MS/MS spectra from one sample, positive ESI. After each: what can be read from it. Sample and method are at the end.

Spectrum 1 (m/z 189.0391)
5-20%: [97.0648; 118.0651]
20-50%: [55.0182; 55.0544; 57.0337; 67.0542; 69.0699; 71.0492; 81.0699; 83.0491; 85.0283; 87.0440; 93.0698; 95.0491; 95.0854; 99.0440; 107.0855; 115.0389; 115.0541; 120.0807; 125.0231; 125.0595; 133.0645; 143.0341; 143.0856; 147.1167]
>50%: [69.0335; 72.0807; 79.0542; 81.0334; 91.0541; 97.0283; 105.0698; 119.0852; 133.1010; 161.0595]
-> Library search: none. No confident formula. Precursor loses CH2O2 to 143.0341, CH2O2 + H2O to 125.0231, C2H2O3 to 115.0389. Low-mass fragments fit 125.0231 C6H5O3+, 118.0651 C8H8N+, 115.0389 C5H7O3+, 99.0440 C5H7O2+, 97.0283 C5H5O2+, 87.0440 C4H7O2+, 85.0283 C4H5O2+, 83.0491 C5H7O+, 81.0334 C5H5O+, 71.0492 C4H7O+, 69.0335 C4H5O+, 57.0337 C3H5O+, 55.0544 C4H7+, 55.0182 C3H3O+. Elutes at 0.1 min.

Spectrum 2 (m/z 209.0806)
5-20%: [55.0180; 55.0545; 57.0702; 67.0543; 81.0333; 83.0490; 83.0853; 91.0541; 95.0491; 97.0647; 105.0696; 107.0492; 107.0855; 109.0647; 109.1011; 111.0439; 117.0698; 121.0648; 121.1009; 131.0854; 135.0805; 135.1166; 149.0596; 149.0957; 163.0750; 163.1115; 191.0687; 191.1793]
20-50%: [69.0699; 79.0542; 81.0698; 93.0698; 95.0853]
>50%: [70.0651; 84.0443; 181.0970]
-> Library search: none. No confident formula. Precursor loses CH2O2 to 163.0750, C2H2O3 to 135.0805. Low-mass fragments fit 149.0957 C10H13O+, 135.0805 C9H11O+, 131.0854 C10H11+, 121.1009 C9H13+, 121.0648 C8H9O+, 117.0698 C9H9+, 111.0439 C6H7O2+, 109.0647 C7H9O+, 107.0855 C8H11+, 107.0492 C7H7O+, 105.0696 C8H9+, 97.0647 C6H9O+, 95.0853 C7H11+, 95.0491 C6H7O+, 93.0698 C7H9+, 91.0541 C7H7+, 84.0443 C4H6NO+, 83.0853 C6H11+, 83.0490 C5H7O+, 81.0698 C6H9+, 81.0333 C5H5O+, 79.0542 C6H7+, 70.0651 C4H8N+, 69.0699 C5H9+, 67.0543 C5H7+, 57.0702 C4H9+, 55.0545 C4H7+, 55.0180 C3H3O+. Elutes at 0.2 min.

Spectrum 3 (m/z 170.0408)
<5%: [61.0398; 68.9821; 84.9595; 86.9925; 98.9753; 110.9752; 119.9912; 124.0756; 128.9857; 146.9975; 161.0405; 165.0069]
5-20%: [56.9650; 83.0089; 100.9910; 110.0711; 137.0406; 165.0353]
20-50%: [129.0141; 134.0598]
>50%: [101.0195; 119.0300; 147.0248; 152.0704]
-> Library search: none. No confident formula. Elutes at 0.3 min.

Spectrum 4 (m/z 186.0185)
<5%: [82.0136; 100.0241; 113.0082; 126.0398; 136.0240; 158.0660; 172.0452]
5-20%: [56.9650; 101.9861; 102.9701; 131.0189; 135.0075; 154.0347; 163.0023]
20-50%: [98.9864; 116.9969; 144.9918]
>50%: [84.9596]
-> Likely calcium adduct ion: CaC4H8N3O3+. Elutes at 0.3 min.

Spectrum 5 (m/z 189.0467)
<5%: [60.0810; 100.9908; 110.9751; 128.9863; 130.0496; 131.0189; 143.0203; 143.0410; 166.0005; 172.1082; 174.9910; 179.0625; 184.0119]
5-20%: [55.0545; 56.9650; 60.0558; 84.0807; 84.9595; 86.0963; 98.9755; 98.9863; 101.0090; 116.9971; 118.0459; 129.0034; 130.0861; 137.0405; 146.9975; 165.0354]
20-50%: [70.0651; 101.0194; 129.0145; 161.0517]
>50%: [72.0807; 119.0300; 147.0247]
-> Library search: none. No confident formula. Precursor loses CO to 161.0517. Elutes at 0.3 min.

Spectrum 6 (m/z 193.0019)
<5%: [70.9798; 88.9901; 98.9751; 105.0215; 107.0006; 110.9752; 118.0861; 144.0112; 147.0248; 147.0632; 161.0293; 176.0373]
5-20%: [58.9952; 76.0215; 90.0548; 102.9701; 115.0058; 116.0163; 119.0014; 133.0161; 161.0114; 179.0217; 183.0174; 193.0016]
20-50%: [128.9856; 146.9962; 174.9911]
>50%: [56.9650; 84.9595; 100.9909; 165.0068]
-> Likely calcium adduct ion: CaC4H9O6+. Elutes at 0.3 min.

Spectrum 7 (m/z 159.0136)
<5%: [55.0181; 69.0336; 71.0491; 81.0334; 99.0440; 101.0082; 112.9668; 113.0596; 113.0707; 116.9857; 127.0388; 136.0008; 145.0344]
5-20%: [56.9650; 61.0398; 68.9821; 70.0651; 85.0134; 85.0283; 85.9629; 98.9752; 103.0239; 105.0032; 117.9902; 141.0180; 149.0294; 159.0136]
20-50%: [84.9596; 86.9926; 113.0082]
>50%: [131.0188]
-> Likely magnesium adduct ion: MgC4H7O5+. Elutes at 0.3 min.

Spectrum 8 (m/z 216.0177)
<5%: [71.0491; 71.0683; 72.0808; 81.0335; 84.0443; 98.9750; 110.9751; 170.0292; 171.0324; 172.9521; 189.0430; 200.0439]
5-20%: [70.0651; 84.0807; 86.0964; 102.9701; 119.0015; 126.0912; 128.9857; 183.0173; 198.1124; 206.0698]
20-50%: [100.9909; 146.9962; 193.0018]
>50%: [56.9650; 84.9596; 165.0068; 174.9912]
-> Likely calcium adduct ion: CaC6H10NO5+. Elutes at 0.4 min.

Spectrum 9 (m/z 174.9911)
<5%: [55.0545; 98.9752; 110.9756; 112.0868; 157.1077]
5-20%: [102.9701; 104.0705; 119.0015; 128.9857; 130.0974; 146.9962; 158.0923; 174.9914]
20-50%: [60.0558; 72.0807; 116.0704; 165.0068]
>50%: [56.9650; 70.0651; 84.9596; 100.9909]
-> Likely calcium adduct ion: CaC4H7O5+. Elutes at 0.4 min.

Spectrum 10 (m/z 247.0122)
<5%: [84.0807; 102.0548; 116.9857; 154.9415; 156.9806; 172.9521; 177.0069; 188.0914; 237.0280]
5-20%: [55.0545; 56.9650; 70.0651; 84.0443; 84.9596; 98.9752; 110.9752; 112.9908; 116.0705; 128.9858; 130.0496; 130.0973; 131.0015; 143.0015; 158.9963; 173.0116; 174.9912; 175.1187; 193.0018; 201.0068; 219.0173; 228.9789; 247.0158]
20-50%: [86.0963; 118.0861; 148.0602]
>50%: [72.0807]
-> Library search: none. No confident formula. Precursor loses CO to 219.0173. Low-mass fragments fit 130.0496 C5H8NO3+, 84.0443 C4H6NO+, 55.0545 C4H7+. Elutes at 0.4 min.

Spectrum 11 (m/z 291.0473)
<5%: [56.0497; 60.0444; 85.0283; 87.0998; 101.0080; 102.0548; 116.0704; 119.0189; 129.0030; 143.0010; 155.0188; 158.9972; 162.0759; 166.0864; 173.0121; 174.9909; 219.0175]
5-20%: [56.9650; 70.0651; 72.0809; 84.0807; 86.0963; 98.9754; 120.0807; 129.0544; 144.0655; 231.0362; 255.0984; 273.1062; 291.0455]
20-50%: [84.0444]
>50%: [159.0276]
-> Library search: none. No confident formula. Low-mass fragments fit 144.0655 C6H10NO3+, 129.0544 C6H9O3+, 86.0963 C5H12N+, 84.0807 C5H10N+, 84.0444 C4H6NO+, 72.0809 C4H10N+, 70.0651 C4H8N+. Elutes at 0.4 min.

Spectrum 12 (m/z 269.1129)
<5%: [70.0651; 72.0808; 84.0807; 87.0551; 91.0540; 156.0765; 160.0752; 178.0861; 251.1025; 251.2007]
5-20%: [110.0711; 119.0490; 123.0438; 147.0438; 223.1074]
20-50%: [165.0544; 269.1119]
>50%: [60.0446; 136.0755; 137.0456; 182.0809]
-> [M+H]+ of C12H16N2O5; a weak lead is Ser-Tyr, NC(CO)C(=O)NC(Cc1ccc(O)cc1)C(=O)O or something close to it. Class: Carboxylic acids and derivatives. Elutes at 0.5 min.
Possible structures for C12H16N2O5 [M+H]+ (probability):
  Ser-Tyr, NC(CO)C(=O)NC(Cc1ccc(O)cc1)C(=O)O (0.54)
  not listed (0.46)
Peak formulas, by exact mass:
  m/z 269.1119 C12H17N2O5+ precursor
  m/z 251.1025 C12H15N2O4+ (H2O lost)
  m/z 223.1074 C11H15N2O3+ (CH2O2 lost)
  m/z 182.0809 C9H12NO3+ (C3H5NO2 lost)
  m/z 165.0544 C9H9O3+ (C3H8N2O2 lost)
  m/z 147.0438 C9H7O2+ (C3H10N2O3 lost)
  m/z 136.0755 C8H10NO+ (C4H7NO4 lost)
  m/z 123.0438 C7H7O2+ (C5H10N2O3 lost)
  m/z 119.0490 C8H7O+ (C4H10N2O4 lost)
  m/z 91.0540 C7H7+ (C5H10N2O5 lost)
  m/z 70.0651 C4H8N+ (C8H9NO5 lost)
  m/z 60.0446 C2H6NO+

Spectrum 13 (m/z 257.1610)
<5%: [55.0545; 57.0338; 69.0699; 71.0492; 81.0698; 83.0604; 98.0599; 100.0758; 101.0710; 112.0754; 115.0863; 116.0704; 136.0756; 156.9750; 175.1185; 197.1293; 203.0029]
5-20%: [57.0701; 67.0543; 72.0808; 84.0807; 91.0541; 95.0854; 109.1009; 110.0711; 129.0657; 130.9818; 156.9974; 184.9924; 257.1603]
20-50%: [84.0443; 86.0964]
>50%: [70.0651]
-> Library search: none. No confident formula. Low-mass fragments fit 129.0657 C5H9N2O2+, 110.0711 C5H8N3+, 109.1009 C8H13+, 95.0854 C7H11+, 91.0541 C7H7+, 86.0964 C5H12N+, 84.0807 C5H10N+, 84.0443 C4H6NO+, 72.0808 C4H10N+, 70.0651 C4H8N+, 67.0543 C5H7+, 57.0701 C4H9+. Elutes at 0.7 min.

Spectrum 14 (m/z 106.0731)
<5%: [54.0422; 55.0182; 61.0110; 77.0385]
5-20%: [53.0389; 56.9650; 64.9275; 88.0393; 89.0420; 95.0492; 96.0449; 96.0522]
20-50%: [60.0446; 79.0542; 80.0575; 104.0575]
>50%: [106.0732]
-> Best ion formula, uncertain: C8H9+. The selected precursor is its M+1 isotope peak. Elutes at 0.8 min.

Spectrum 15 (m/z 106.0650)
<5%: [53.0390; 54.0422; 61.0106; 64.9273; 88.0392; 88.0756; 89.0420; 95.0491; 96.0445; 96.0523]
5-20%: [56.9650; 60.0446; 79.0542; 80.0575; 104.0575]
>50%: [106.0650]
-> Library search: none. No confident formula. Precursor loses HCN to 79.0542. Low-mass fragments fit 79.0542 C6H7+, 53.0390 C4H5+. Elutes at 0.8 min.

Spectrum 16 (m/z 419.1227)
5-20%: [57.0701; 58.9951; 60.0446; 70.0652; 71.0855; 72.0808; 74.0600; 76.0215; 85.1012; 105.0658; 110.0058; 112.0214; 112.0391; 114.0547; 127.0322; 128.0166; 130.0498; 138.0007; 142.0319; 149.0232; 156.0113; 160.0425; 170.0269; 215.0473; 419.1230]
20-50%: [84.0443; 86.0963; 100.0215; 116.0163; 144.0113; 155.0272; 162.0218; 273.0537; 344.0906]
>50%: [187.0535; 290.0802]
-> Ion C15H23N4O8S+, likely [M+H]+ of C15H22N4O8S; structure open. Class: Carboxylic acids and derivatives. Elutes at 0.8 min.
Peak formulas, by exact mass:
  m/z 419.1230 C15H23N4O8S+ precursor
  m/z 344.0906 C13H18N3O6S+ (C2H5NO2 lost)
  m/z 290.0802 C10H16N3O5S+ (C5H7NO3 lost)
  m/z 273.0537 C10H13N2O5S+ (C5H10N2O3 lost)
  m/z 170.0269 C7H8NO2S+
  m/z 162.0218 C5H8NO3S+
  m/z 160.0425 C6H10NO2S+
  m/z 156.0113 C6H6NO2S+
  m/z 155.0272 C6H7N2OS+
  m/z 149.0232 C8H5O3+
  m/z 144.0113 C5H6NO2S+
  m/z 142.0319 C6H8NOS+
  m/z 138.0007 C6H4NOS+
  m/z 130.0498 C5H8NO3+
  m/z 128.0166 C5H6NOS+
  m/z 127.0322 C5H7N2S+
  m/z 116.0163 C4H6NOS+
  m/z 114.0547 C5H8NO2+
  m/z 112.0391 C5H6NO2+
  m/z 112.0214 C5H6NS+
  m/z 110.0058 C5H4NS+
  m/z 105.0658 C3H9N2O2+
  m/z 100.0215 C4H6NS+
  m/z 86.0963 C5H12N+
  m/z 85.1012 C6H13+
  m/z 84.0443 C4H6NO+
  m/z 76.0215 C2H6NS+
  m/z 74.0600 C3H8NO+
  m/z 72.0808 C4H10N+
  m/z 71.0855 C5H11+
  m/z 70.0652 C4H8N+
  m/z 60.0446 C2H6NO+
  m/z 58.9951 C2H3S+
  m/z 57.0701 C4H9+

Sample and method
Organism or sample type: Mus musculus
Acquired on: Q Exactive
Run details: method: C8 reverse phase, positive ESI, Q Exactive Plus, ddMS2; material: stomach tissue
Dataset: Mice GIMap Stomach Positive
MassIVE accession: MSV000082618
